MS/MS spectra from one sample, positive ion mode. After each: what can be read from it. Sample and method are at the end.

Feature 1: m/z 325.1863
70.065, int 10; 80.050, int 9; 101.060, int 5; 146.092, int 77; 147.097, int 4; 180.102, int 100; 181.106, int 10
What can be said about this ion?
Small ions: 80.050 C5H6N+, 70.065 C4H8N+. Tentative formulas, best first: C15H25N4O4+ 0.11. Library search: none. tR 125 s.

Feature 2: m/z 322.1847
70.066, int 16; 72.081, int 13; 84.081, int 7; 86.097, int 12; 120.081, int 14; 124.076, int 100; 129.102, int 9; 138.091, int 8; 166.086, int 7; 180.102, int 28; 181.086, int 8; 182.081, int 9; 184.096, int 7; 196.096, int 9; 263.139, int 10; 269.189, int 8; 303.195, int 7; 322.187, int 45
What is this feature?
Small ions: 120.081 C8H10N+, 86.097 C5H12N+, 84.081 C5H10N+, 72.081 C4H10N+, 70.066 C4H8N+. No confident formula. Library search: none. tR 125 s.

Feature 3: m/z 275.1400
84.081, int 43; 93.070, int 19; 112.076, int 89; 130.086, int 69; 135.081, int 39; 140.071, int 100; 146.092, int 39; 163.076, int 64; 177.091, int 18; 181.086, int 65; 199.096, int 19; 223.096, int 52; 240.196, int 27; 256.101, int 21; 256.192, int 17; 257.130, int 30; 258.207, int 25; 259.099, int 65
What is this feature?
Losses from the precursor: H2O to 257.130. Tentative formulas, best first: C15H19N2O3+ 0.70. If right, neutral C15H18N2O3, [M+H]+. Under C15H19N2O3+: fragment formulas: 257.130 C15H17N2O2+, 181.086 C10H13O3+, 177.091 C11H13O2+, 163.076 C10H11O2+, 140.071 C7H10NO2+, 135.081 C9H11O+, 130.086 C6H12NO2+, 112.076 C6H10NO+, 93.070 C7H9+, 84.081 C5H10N+. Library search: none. tR 125 s.

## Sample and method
Source: Rattus norvegicus
Acquired on: Q Exactive
Material: feces
Dataset: ONR RatStudy
Keywords: Sleep Deprivation
Accession: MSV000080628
